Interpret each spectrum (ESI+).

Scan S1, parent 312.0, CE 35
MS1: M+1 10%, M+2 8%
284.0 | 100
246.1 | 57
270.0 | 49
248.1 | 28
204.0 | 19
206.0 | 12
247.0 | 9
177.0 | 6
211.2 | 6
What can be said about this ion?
Reads as inorganic or metal-containing ion. This scan alone may not settle the call. Observed at 0.7 min.

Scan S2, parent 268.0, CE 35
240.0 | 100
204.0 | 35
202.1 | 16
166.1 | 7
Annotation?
Reads as inorganic or metal-containing ion. This scan alone may not settle the call. Observed at 0.6 min.

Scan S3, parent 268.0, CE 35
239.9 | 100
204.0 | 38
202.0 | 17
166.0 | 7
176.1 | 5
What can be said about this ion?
Reads as inorganic or metal-containing ion. This scan alone may not settle the call. Observed at 2.3 min.

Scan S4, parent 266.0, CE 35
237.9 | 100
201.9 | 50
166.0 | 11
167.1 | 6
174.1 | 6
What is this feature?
Reads as inorganic or metal-containing ion. This scan alone may not settle the call. Observed at 0.4 min.

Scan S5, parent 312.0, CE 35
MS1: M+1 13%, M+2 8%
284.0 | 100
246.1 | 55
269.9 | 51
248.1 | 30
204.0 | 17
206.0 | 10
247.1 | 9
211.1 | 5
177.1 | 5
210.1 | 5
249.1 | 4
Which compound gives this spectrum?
Reads as inorganic or metal-containing ion. This scan alone may not settle the call. Observed at 1.2 min.

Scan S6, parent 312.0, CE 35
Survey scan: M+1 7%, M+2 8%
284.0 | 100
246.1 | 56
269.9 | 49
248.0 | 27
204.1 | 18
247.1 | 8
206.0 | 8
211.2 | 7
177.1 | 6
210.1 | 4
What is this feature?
Reads as inorganic or metal-containing ion. This scan alone may not settle the call. Observed at 0.1 min.

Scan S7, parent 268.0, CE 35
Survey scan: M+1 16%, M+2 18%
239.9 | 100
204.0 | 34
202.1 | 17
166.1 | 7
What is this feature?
Reads as inorganic or metal-containing ion. This scan alone may not settle the call. Observed at 1.2 min.

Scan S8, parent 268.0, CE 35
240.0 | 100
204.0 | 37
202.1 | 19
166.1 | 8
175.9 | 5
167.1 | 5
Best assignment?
Reads as inorganic or metal-containing ion. This scan alone may not settle the call. Observed at 1.5 min.

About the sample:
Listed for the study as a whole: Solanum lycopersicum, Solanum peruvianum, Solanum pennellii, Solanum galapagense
Instrument: LTQ-FT (Thermo Fisher Scientific)
Sample: cultivar: LA0372; tissue: fruit; organism: Solanum peruvianum
Project: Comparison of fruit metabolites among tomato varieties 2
